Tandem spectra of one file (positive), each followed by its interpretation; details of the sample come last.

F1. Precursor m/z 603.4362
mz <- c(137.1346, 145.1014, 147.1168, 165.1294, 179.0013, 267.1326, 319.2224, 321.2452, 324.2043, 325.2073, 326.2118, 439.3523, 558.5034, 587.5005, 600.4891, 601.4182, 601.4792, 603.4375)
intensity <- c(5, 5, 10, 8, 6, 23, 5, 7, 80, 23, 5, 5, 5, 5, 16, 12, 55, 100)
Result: Low-mass fragments fit 147.1168 C11H15+, 145.1014 C11H13+. No confident formula. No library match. Retention time: 515 s.

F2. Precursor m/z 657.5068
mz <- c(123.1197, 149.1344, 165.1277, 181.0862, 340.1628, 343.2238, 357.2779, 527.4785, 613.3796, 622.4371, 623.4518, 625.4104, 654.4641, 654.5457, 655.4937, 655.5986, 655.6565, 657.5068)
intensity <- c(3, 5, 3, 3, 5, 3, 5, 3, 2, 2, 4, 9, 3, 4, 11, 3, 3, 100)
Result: Ion formula probably C39H70NaO6+. A better scan would help confirm this. Retention time: 518 s.

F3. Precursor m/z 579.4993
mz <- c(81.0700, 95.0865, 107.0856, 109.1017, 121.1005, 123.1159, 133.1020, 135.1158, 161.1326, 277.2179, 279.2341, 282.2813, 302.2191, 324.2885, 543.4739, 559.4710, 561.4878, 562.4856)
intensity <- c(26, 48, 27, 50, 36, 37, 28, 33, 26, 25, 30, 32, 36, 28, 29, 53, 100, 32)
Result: Ion formula probably C36H67O5+. Retention time: 521 s.
